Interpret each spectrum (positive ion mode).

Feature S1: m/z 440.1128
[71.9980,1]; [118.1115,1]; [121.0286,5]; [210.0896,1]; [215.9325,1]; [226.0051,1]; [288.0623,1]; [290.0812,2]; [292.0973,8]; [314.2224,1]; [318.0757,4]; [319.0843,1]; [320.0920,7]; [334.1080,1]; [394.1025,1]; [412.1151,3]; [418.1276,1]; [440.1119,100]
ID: Ion formula probably C26H18NO6+. Collision energy 27.5.
Peaks:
121.0286 = C7H5O2+
290.0812 = C18H12NO3+
292.0973 = C18H14NO3+
318.0757 = C19H12NO4+
320.0920 = C19H14NO4+
440.1119 = C26H18NO6+ (precursor)

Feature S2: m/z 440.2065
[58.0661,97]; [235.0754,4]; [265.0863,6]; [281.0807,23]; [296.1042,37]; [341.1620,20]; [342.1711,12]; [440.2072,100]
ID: Ion formula probably C25H30NO6+. Collision energy 27.5.
Peaks:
58.0661 = C3H8N+
235.0754 = C16H11O2+
265.0863 = C17H13O3+
281.0807 = C17H13O4+
296.1042 = C18H16O4+•
341.1620 = C20H23NO4+•
342.1711 = C20H24NO4+
440.2072 = C25H30NO6+ (precursor)

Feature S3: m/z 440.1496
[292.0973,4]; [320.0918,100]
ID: Ion formula probably C27H22NO5+. Collision energy 27.5.
Peaks:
292.0973 = C18H14NO3+
320.0918 = C19H14NO4+

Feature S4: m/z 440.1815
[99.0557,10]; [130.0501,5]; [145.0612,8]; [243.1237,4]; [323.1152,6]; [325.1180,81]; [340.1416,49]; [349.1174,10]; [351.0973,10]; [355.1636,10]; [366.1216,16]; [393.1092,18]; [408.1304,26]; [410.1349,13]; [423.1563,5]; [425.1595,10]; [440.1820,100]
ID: Ion C23H26N3O6+, likely [M+H]+ of C23H25N3O6; structure open. Collision energy 27.5.
Peaks:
99.0557 = C4H7N2O+
130.0501 = C5H8NO3+
145.0612 = C5H9N2O3+
243.1237 = C12H19O5+
325.1180 = C18H17N2O4+
340.1416 = C19H20N2O4+•
349.1174 = C20H17N2O4+
351.0973 = C19H15N2O5+
366.1216 = C20H18N2O5+•
408.1304 = C22H20N2O6+•
410.1349 = C21H20N3O6+
423.1563 = C23H23N2O6+
425.1595 = C22H23N3O6+•
440.1820 = C23H26N3O6+ (precursor)

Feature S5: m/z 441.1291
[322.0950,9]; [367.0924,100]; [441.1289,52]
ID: Candidate ion formulas, none certain: C22H21N2O8+ (score 0.82, explains 95%). If right, neutral C22H20N2O8, [M+H]+. Collision energy 27.5.

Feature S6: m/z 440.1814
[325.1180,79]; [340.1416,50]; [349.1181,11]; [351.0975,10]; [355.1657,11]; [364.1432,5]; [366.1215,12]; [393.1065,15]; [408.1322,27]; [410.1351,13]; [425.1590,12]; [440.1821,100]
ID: Ion C23H26N3O6+, likely [M+H]+ of C23H25N3O6; structure open. Collision energy 27.5.
Peaks:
325.1180 = C18H17N2O4+
340.1416 = C19H20N2O4+•
349.1181 = C20H17N2O4+
351.0975 = C19H15N2O5+
355.1657 = C20H23N2O4+
366.1215 = C20H18N2O5+•
408.1322 = C22H20N2O6+•
410.1351 = C21H20N3O6+
425.1590 = C22H23N3O6+•
440.1821 = C23H26N3O6+ (precursor)

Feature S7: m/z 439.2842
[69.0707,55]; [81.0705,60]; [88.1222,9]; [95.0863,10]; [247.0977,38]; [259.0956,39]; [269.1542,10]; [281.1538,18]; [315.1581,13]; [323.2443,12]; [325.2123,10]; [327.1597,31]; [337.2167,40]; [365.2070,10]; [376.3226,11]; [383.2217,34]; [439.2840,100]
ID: Ion formula probably C28H39O4+. Collision energy 27.5.
Peaks:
69.0707 = C5H9+
81.0705 = C6H9+
95.0863 = C7H11+
247.0977 = C14H15O4+
259.0956 = C15H15O4+
269.1542 = C18H21O2+
281.1538 = C19H21O2+
315.1581 = C19H23O4+
327.1597 = C20H23O4+
337.2167 = C23H29O2+
383.2217 = C24H31O4+
439.2840 = C28H39O4+ (precursor)

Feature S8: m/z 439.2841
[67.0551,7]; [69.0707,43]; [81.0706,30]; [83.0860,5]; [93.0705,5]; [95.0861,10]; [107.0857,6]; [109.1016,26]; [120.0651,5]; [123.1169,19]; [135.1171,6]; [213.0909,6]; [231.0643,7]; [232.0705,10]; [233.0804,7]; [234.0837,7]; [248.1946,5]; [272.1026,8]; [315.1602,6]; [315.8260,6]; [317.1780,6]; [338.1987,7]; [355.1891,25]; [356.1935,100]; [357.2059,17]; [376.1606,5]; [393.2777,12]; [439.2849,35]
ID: Ion formula probably C28H39O4+. Collision energy 27.5.
Peaks:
67.0551 = C5H7+
69.0707 = C5H9+
81.0706 = C6H9+
83.0860 = C6H11+
93.0705 = C7H9+
95.0861 = C7H11+
107.0857 = C8H11+
109.1016 = C8H13+
123.1169 = C9H15+
135.1171 = C10H15+
213.0909 = C14H13O2+
233.0804 = C13H13O4+
315.1602 = C19H23O4+
355.1891 = C22H27O4+
357.2059 = C22H29O4+
393.2777 = C27H37O2+
439.2849 = C28H39O4+ (precursor)

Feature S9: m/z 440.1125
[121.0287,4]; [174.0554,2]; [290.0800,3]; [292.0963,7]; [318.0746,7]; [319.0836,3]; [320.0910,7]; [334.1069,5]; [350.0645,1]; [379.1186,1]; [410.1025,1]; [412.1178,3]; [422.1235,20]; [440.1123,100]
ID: Ion formula probably C26H18NO6+. Collision energy 27.5.

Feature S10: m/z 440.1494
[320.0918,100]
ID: Ion formula probably C27H22NO5+. Collision energy 27.5.
Peaks:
320.0918 = C19H14NO4+

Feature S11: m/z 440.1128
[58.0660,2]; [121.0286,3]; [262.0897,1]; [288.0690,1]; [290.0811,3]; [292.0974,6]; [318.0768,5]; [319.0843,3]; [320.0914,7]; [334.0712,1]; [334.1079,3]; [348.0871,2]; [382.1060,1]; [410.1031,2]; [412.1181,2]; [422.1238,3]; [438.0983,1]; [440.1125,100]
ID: Ion formula probably C26H18NO6+. Collision energy 27.5.
Peaks:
121.0286 = C7H5O2+
290.0811 = C18H12NO3+
292.0974 = C18H14NO3+
318.0768 = C19H12NO4+
319.0843 = C19H13NO4+•
320.0914 = C19H14NO4+
334.0712 = C19H12NO5+
348.0871 = C20H14NO5+
382.1060 = C24H16NO4+
410.1031 = C25H16NO5+
412.1181 = C25H18NO5+
440.1125 = C26H18NO6+ (precursor)

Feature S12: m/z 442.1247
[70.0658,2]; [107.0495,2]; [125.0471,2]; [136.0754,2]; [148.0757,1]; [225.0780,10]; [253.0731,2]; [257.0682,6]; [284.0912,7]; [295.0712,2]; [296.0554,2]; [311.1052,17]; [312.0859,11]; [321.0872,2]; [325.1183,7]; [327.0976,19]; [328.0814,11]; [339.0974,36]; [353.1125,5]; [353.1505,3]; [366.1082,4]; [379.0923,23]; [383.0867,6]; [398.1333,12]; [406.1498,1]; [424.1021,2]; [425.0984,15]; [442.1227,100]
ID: Mass differences fit NH3 to 425.0984. Candidate ion formulas, none certain: C21H20N3O8+ (score 0.88, explains 97%). Under C21H20N3O8+: peaks explained: 425.0984 C21H17N2O8+, 398.1333 C20H20N3O6+, 383.0867 C19H15N2O7+, 379.0923 C20H15N2O6+, 366.1082 C19H16N3O5+, 353.1125 C19H17N2O5+, 339.0974 C18H15N2O5+, 328.0814 C17H14NO6+, 327.0976 C17H15N2O5+, 325.1183 C18H17N2O4+, 321.0872 C18H13N2O4+, 312.0859 C17H14NO5+, 296.0554 C16H10NO5+, 295.0712 C16H11N2O4+, 284.0912 C16H14NO4+, 148.0757 C9H10NO+, 136.0754 C8H10NO+, 107.0495 C7H7O+, 70.0658 C4H8N+. Collision energy 27.5.

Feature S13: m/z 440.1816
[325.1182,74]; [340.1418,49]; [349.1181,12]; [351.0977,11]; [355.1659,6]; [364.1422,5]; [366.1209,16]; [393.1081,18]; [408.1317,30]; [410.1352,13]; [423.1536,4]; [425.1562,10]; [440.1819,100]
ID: Ion C23H26N3O6+, likely [M+H]+ of C23H25N3O6; structure open. Collision energy 27.5.
Peaks:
325.1182 = C18H17N2O4+
340.1418 = C19H20N2O4+•
349.1181 = C20H17N2O4+
351.0977 = C19H15N2O5+
355.1659 = C20H23N2O4+
366.1209 = C20H18N2O5+•
408.1317 = C22H20N2O6+•
410.1352 = C21H20N3O6+
423.1536 = C23H23N2O6+
440.1819 = C23H26N3O6+ (precursor)

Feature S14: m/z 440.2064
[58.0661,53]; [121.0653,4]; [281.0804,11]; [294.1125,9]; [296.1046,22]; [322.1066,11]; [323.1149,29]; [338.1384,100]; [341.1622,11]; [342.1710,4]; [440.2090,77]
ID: Ion formula probably C25H30NO6+. Collision energy 27.5.
Peaks:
58.0661 = C3H8N+
121.0653 = C8H9O+
281.0804 = C17H13O4+
294.1125 = C18H16NO3+
296.1046 = C18H16O4+•
322.1066 = C19H16NO4+
323.1149 = C19H17NO4+•
338.1384 = C20H20NO4+
341.1622 = C20H23NO4+•
342.1710 = C20H24NO4+
440.2090 = C25H30NO6+ (precursor)

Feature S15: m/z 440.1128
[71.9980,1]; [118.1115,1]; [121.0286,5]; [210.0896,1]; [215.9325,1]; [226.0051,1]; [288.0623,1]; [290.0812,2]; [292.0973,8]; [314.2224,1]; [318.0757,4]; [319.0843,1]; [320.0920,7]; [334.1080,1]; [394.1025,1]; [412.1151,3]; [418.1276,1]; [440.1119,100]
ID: Ion formula probably C26H18NO6+. Collision energy 27.5.
Peaks:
121.0286 = C7H5O2+
290.0812 = C18H12NO3+
292.0973 = C18H14NO3+
318.0757 = C19H12NO4+
320.0920 = C19H14NO4+
440.1119 = C26H18NO6+ (precursor)

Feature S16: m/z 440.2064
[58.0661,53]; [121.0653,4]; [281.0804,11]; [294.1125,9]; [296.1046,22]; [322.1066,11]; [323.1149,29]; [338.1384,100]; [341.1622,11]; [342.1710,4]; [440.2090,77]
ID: Ion formula probably C25H30NO6+. Collision energy 27.5.
Peaks:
58.0661 = C3H8N+
121.0653 = C8H9O+
281.0804 = C17H13O4+
294.1125 = C18H16NO3+
296.1046 = C18H16O4+•
322.1066 = C19H16NO4+
323.1149 = C19H17NO4+•
338.1384 = C20H20NO4+
341.1622 = C20H23NO4+•
342.1710 = C20H24NO4+
440.2090 = C25H30NO6+ (precursor)

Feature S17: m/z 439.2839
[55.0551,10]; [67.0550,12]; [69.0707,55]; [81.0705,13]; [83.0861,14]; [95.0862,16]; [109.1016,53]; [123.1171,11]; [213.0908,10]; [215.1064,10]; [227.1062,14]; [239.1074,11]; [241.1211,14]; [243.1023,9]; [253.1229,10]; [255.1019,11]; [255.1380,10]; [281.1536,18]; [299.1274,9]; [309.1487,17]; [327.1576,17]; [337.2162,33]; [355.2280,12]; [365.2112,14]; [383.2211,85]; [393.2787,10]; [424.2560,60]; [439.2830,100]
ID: Ion C28H39O4+, likely [M+H]+ of C28H38O4; structure open. Collision energy 27.5.
Peaks:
55.0551 = C4H7+
67.0550 = C5H7+
69.0707 = C5H9+
81.0705 = C6H9+
83.0861 = C6H11+
95.0862 = C7H11+
109.1016 = C8H13+
123.1171 = C9H15+
213.0908 = C14H13O2+
215.1064 = C14H15O2+
227.1062 = C15H15O2+
239.1074 = C16H15O2+
243.1023 = C15H15O3+
253.1229 = C17H17O2+
255.1019 = C16H15O3+
255.1380 = C17H19O2+
281.1536 = C19H21O2+
299.1274 = C18H19O4+
309.1487 = C20H21O3+
337.2162 = C23H29O2+
355.2280 = C23H31O3+
365.2112 = C24H29O3+
383.2211 = C24H31O4+
393.2787 = C27H37O2+
439.2830 = C28H39O4+ (precursor)

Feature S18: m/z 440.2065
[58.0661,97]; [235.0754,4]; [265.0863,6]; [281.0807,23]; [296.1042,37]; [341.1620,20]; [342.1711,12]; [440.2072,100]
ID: Ion formula probably C25H30NO6+. Collision energy 27.5.
Peaks:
58.0661 = C3H8N+
235.0754 = C16H11O2+
265.0863 = C17H13O3+
281.0807 = C17H13O4+
296.1042 = C18H16O4+•
341.1620 = C20H23NO4+•
342.1711 = C20H24NO4+
440.2072 = C25H30NO6+ (precursor)

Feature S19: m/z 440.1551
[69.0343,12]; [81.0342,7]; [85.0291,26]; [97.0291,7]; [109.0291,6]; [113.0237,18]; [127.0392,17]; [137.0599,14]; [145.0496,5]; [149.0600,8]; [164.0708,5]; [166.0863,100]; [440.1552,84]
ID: Ion formula probably C20H26NO10+. Collision energy 27.5.
Peaks:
69.0343 = C4H5O+
81.0342 = C5H5O+
85.0291 = C4H5O2+
97.0291 = C5H5O2+
109.0291 = C6H5O2+
113.0237 = C5H5O3+
127.0392 = C6H7O3+
137.0599 = C8H9O2+
145.0496 = C6H9O4+
149.0600 = C9H9O2+
164.0708 = C9H10NO2+
166.0863 = C9H12NO2+
440.1552 = C20H26NO10+ (precursor)
Possible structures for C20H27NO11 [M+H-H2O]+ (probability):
amygdalin, N#CC(OC1OC(COC2OC(CO)C(O)C(O)C2O)C(O)C(O)C1O)c1ccccc1: 30%
none of these: 70%

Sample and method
Organism listed for the study: Coptis chinensis
MS platform: Q Exactive
Project: Reference metabolome of Coptis chinensis, several tissues, redundant spectra removed
